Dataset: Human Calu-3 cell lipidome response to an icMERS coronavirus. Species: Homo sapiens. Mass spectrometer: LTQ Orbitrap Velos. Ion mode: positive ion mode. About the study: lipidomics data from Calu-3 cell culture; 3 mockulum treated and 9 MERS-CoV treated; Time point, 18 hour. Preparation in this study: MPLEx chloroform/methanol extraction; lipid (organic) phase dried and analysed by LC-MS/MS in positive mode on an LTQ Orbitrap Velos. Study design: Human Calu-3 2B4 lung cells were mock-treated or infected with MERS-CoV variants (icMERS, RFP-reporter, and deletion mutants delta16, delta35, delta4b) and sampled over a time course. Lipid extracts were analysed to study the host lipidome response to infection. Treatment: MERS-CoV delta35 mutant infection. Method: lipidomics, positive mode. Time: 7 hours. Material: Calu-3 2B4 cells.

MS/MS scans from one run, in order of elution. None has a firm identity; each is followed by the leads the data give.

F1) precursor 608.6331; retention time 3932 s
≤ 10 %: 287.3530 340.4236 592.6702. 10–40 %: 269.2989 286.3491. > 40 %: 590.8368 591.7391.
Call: Best ion formula, uncertain: C40H82NO2+. Some main peaks are unassigned, so the spectrum may be mixed.

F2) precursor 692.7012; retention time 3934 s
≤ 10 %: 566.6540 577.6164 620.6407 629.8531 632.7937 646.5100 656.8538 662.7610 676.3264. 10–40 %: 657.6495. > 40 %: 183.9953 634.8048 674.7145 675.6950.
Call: Reads as inorganic or metal-containing ion.

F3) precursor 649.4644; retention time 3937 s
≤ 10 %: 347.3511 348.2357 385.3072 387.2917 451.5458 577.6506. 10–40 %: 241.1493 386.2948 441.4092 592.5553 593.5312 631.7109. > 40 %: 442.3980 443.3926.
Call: Best ion formula, uncertain: C42H64O3P+. The selected precursor is its M+2 isotope peak.

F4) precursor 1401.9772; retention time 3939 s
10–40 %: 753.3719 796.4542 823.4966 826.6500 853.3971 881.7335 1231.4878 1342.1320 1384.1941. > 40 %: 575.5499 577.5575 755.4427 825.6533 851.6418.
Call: Best ion formula, uncertain: C77H143O17P2+. This ion alone may not settle the call. Some main peaks are unassigned, so the spectrum may be mixed.

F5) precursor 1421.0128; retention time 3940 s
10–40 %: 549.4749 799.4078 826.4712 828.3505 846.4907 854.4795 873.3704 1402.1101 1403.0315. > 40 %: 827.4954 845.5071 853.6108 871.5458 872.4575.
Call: Best ion formula, uncertain: C77H146NO17P2+. The selected precursor is its M+2 isotope peak.

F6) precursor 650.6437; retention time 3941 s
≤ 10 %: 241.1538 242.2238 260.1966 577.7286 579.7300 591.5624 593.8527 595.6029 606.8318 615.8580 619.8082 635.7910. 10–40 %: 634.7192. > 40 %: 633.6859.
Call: Best ion formula, uncertain: C42H84NO3+.

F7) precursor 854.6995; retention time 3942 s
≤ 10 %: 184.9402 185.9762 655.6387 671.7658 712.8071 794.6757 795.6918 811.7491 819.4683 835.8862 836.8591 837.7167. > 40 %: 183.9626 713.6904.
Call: Best ion formula, uncertain: C50H97NO7P+. A better scan would help confirm this.

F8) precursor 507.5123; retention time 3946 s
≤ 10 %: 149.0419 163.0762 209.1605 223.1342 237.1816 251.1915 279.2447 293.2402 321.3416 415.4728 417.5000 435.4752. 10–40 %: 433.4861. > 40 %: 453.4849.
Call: Best ion formula, uncertain: C34H67O2+. A better scan would help confirm this.

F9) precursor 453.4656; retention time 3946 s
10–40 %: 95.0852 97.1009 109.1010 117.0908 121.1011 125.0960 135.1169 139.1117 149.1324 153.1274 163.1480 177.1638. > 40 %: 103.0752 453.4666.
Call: [M+H]+ of C30H60O2; a weak lead is methyl nonacosanoate, CCCCCCCCCCCCCCCCCCCCCCCCCCCCC(=O)OC or something close to it. Class: Fatty Acyls.
Chance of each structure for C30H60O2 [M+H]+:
  methyl nonacosanoate, CCCCCCCCCCCCCCCCCCCCCCCCCCCCC(=O)OC: 37%
  ethyl octacosanoate, CCCCCCCCCCCCCCCCCCCCCCCCCCCC(=O)OCC: 6%
  Octyl docosanoate, CCCCCCCCCCCCCCCCCCCCCC(=O)OCCCCCCCC: 4%
  other: 53%

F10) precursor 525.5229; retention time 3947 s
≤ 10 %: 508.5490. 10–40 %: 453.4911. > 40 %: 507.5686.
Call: Best ion formula, uncertain: C34H69O3+. This ion alone may not settle the call. Some main peaks are unassigned, so the spectrum may be mixed.

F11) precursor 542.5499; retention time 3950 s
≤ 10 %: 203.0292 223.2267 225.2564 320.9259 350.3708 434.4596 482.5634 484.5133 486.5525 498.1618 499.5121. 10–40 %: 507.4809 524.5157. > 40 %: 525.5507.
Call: Best ion formula, uncertain: C34H72NO3+. A better scan would help confirm this.

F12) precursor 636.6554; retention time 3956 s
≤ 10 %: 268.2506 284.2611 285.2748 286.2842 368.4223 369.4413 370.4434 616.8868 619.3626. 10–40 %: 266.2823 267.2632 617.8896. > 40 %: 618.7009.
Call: Reads as inorganic or metal-containing ion. A better scan would help confirm this.

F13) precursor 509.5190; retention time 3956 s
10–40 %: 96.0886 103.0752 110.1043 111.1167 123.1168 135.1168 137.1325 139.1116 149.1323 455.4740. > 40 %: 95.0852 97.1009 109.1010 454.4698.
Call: Fragments with one fitting formula: 109.1010 C8H13+, 97.1009 C7H13+, 95.0852 C7H11+. No formula scored well. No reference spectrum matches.

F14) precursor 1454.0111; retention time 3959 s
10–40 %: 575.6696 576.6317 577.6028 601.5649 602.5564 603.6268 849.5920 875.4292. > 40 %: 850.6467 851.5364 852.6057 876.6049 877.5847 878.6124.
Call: Best ion formula, uncertain: C81H147O17P2+. This ion alone may not settle the call. Some main peaks are unassigned, so the spectrum may be mixed.

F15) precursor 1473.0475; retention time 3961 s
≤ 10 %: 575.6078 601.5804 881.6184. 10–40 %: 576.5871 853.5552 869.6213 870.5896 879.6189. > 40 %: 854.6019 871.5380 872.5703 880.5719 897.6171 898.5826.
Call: Best ion formula, uncertain: C81H152NO17P2+. A better scan would help confirm this. Some main peaks are unassigned, so the spectrum may be mixed.

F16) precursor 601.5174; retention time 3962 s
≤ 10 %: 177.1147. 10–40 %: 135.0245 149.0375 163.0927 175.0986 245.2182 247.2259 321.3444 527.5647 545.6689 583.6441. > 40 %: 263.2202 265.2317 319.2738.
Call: Best ion formula, uncertain: C39H69O4+. A better scan would help confirm this.

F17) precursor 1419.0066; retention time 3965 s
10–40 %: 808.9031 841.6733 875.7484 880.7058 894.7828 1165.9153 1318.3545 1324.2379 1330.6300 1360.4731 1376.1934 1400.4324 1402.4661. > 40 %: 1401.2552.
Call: Best ion formula, uncertain: C77H146NO17P2+. A better scan would help confirm this. Some main peaks are unassigned, so the spectrum may be mixed.

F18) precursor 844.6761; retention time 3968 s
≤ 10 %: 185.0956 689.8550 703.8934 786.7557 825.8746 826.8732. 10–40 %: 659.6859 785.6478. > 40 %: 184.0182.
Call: Best ion formula, uncertain: C48H95NO8P+. A better scan would help confirm this. Some main peaks are unassigned, so the spectrum may be mixed.

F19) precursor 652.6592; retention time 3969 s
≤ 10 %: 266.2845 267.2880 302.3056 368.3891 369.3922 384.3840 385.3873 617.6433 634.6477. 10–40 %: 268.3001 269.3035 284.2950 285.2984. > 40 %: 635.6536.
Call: Ion formula C42H86NO3+; adduct and structure open.

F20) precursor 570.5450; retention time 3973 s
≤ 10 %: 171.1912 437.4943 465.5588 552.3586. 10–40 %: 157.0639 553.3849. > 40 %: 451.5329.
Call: Ion formula C35H72NO4+; adduct and structure open. A better scan would help confirm this.

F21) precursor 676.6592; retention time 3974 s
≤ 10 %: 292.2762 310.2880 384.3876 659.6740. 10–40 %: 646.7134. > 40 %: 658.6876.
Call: Reads as inorganic or metal-containing ion.

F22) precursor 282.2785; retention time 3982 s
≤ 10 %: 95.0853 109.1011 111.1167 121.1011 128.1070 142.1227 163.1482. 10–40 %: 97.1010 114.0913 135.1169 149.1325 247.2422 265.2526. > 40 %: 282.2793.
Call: Precursor loses NH3 to 265.2526, H2O + NH3 to 247.2422. Tentatively the lipid FA 18:1 amide (C18H35NO, [M+H]+).

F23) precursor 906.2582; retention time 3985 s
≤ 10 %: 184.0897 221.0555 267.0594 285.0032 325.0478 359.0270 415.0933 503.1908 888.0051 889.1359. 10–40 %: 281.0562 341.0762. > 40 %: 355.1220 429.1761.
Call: Reads as siloxane background ion. A better scan would help confirm this.

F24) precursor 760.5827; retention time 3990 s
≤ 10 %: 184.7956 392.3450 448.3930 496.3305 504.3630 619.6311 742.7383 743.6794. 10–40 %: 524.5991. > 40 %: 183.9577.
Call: Best ion formula, uncertain: C42H83NO8P+. A better scan would help confirm this. Some main peaks are unassigned, so the spectrum may be mixed.

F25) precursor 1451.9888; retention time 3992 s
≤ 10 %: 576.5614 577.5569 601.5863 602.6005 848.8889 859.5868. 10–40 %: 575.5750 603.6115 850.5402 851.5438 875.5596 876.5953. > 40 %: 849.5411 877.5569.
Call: Best ion formula, uncertain: C79H146NaO17P2+. A better scan would help confirm this. Some main peaks are unassigned, so the spectrum may be mixed.

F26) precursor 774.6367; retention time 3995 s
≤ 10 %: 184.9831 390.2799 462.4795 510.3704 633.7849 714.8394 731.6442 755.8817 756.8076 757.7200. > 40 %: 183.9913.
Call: Best ion formula, uncertain: C44H89NO7P+. A better scan would help confirm this.

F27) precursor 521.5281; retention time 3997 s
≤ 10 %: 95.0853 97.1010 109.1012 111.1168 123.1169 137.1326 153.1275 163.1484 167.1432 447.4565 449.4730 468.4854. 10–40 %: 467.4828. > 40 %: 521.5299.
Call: Best ion formula, uncertain: C35H69O2+. This ion alone may not settle the call.

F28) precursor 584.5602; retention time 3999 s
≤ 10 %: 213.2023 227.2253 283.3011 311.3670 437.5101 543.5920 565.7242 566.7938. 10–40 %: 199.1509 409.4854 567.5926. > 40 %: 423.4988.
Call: Best ion formula, uncertain: C36H74NO4+.

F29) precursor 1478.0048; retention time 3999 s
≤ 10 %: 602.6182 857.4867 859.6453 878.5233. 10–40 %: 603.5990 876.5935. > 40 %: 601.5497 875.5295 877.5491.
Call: Best ion formula, uncertain: C81H148NaO17P2+. A better scan would help confirm this. Some main peaks are unassigned, so the spectrum may be mixed.
